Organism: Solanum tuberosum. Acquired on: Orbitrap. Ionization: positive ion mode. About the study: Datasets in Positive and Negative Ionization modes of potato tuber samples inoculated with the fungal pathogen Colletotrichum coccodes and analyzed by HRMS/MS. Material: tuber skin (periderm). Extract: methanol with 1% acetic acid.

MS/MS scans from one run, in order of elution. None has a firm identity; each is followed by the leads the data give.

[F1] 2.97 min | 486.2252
107.0492=7 C7H7O+ | 135.0806=91 C9H11O+ | 209.0745=6 C12H14ClO+ | 209.1173=100 C12H17O3+ | 301.1202=29
Best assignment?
Best ion formula, uncertain: C24H37ClNO7+.

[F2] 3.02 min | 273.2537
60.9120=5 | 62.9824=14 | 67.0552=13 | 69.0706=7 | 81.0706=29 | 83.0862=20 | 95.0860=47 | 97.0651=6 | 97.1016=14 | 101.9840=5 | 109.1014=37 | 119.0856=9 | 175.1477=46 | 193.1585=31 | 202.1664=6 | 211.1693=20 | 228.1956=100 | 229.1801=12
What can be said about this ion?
Precursor loses C2H7N to 228.1956. By mass alone: 109.1014 C8H13+, 97.1016 C7H13+, 95.0860 C7H11+, 83.0862 C6H11+, 69.0706 C5H9+.

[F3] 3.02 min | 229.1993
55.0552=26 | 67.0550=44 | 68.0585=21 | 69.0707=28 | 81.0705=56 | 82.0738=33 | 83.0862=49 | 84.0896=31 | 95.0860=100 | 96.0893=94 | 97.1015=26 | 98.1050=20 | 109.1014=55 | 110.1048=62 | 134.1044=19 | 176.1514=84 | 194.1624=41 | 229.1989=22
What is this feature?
Ion formula C13H26NO2+; adduct and structure open. What was isolated is the M+1 isotope of that ion.

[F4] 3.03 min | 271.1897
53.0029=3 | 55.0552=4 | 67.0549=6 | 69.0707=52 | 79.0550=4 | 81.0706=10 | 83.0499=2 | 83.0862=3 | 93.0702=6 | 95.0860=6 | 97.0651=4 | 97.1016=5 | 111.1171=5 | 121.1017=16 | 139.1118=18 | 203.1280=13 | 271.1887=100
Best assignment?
Precursor loses C5H8 to 203.1280. By mass alone: 121.1017 C9H13+, 111.1171 C8H15+, 97.1016 C7H13+, 97.0651 C6H9O+, 95.0860 C7H11+, 93.0702 C7H9+, 83.0862 C6H11+, 81.0706 C6H9+, 79.0550 C6H7+, 69.0707 C5H9+, 67.0549 C5H7+. Formula candidates: C15H27O4+ 0.47.

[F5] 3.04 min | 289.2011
55.0551=6 C4H7+ | 67.0550=6 C5H7+ | 69.0707=68 C5H9+ | 79.0548=7 C6H7+ | 81.0705=19 C6H9+ | 83.0496=5 C5H7O+ | 90.9772=17 | 93.0704=18 C7H9+ loss of C8H20O5 | 95.0859=11 C7H11+ loss of C8H18O5 | 97.0655=9 C6H9O+ loss of C9H20O4 | 97.1017=16 C7H13+ loss of C8H16O5 | 111.1174=9 C8H15+ loss of C7H14O5 | 121.1014=42 C9H13+ loss of C6H16O5 | 139.1117=54 C9H15O+ loss of C6H14O4 | 149.0961=7 C10H13O+ loss of C5H16O4 | 203.1278=76 C10H19O4+ loss of C5H10O | 237.9081=10 | 271.1902=100
Identity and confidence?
Ion formula C15H29O5+; adduct and structure open.

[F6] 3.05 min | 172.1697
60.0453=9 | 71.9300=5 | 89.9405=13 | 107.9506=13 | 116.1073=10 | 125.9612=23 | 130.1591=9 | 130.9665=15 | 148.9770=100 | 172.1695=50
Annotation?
Best ion formula, uncertain: C10H22NO+. Much of the strong signal is not assigned to this ion.

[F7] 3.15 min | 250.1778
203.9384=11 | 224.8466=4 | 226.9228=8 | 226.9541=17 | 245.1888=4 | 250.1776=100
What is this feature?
Ion formula C13H25NNaO2+; adduct and structure open. Another ion of the same compound would help confirm this.

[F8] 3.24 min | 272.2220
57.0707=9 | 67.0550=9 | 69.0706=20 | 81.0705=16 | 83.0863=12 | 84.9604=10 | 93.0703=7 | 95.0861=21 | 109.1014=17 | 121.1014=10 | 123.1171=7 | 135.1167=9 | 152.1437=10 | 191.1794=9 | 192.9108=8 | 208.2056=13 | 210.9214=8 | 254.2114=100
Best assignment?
Ion formula C15H30NO3+; adduct and structure open.

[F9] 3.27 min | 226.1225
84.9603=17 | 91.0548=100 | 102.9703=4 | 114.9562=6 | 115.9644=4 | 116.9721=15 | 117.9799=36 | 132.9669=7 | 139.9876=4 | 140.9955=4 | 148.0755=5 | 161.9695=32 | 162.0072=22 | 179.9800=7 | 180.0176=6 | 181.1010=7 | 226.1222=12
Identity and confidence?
Ion formula C15H16NO+; adduct and structure open. Much of the strong signal is not assigned to this ion.

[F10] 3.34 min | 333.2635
57.0707=39 C4H9+ | 67.0550=56 C5H7+ | 69.0706=20 C5H9+ | 81.0705=81 C6H9+ | 83.0861=15 C6H11+ | 85.1018=23 C6H13+ | 93.0704=24 C7H9+ | 95.0861=62 C7H11+ | 98.9846=16 | 109.1015=27 C8H13+ | 113.0961=22 C7H13O+ | 121.1012=19 C9H13+ | 123.1169=21 C9H15+ | 127.1118=18 C8H15O+ | 135.1167=22 C10H15+ loss of C8H22O5 | 187.1328=19 C10H19O3+ loss of C8H18O2 | 279.2318=100 | 297.2421=21
Identity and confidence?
C18H37O5+; most likely C18H36O5 as [M+H]+. No structure assigned. Class: Fatty Acyls.
Structure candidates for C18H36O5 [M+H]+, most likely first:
- CCCCCC(O)C(O)CC(O)CCCCCCCCC(=O)O (in silico) (0.05)
- 9,10,13-trihydroxystearic acid, CCCCCC(O)CCC(O)C(O)CCCCCCCC(=O)O (0.04)
- 9,12,13-trihydroxyoctadecanoic acid, CCCCCC(O)C(O)CCC(O)CCCCCCCC(=O)O (in silico) (0.03)
- other (0.88)

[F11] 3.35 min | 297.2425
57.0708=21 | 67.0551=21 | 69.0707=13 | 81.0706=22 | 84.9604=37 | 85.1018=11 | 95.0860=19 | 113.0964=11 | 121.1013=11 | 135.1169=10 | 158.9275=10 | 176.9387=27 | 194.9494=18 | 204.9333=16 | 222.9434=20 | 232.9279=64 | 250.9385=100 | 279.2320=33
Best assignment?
Best ion formula, uncertain: C18H33O3+. Another ion of the same compound would help confirm this. Much of the strong signal is not assigned to this ion.

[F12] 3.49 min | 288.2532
57.0707=6 C4H9+ | 86.0605=3 C4H8NO+ | 102.0553=30 C4H8NO2+ loss of C12H26O | 116.0709=82 C5H10NO2+ loss of C11H24O | 288.2532=100 C16H34NO3+ precursor
Best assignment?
[M+H]+ of C16H33NO3; probably 2-(dodecylamino)-3-hydroxybutanoic acid, CCCCCCCCCCCCNC(C(=O)O)C(C)O or a near isomer.
Structure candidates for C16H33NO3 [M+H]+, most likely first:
- 2-(dodecylamino)-3-hydroxybutanoic acid, CCCCCCCCCCCCNC(C(=O)O)C(C)O (0.34)
- 3-[2-hydroxydodecyl(methyl)amino]propanoic acid, CCCCCCCCCCC(O)CN(C)CCC(=O)O (0.06)
- other (0.60)

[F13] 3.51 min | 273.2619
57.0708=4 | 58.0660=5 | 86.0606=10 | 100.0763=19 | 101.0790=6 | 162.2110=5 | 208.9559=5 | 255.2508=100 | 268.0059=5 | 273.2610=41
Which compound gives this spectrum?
Ion formula C16H34NO2+; adduct and structure open. What was isolated is the M+1 isotope of that ion.

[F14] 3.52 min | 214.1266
55.9354=5 | 57.0710=21 C4H9+ loss of C7H11NOS | 71.0865=17 C5H11+ loss of C6H9NOS | 95.0498=6 C6H7O+ loss of C5H13NS | 102.0015=100 C3H4NOS+ loss of C8H16 | 105.9353=7 | 114.9721=5 | 123.9458=9 | 128.9512=29 | 141.0005=9 | 146.9617=36 | 158.0269=4 | 167.9719=7 | 172.9770=5 | 214.1265=47 C11H20NOS+ precursor
What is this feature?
Tentatively Octhilinone, CCCCCCCCn1sccc1=O or a related isomer (C11H19NOS, [M+H]+).
Structure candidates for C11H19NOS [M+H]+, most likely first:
- Octhilinone, CCCCCCCCn1sccc1=O (0.47)
- other (0.53)

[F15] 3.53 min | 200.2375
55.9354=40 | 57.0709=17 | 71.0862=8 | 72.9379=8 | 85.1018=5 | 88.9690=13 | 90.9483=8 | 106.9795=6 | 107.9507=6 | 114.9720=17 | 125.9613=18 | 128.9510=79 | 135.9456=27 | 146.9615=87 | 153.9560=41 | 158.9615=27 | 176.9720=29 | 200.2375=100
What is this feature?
Best ion formula, uncertain: C13H30N+. This spectrum alone may not be enough to confirm it. Much of the strong signal is not assigned to this ion.
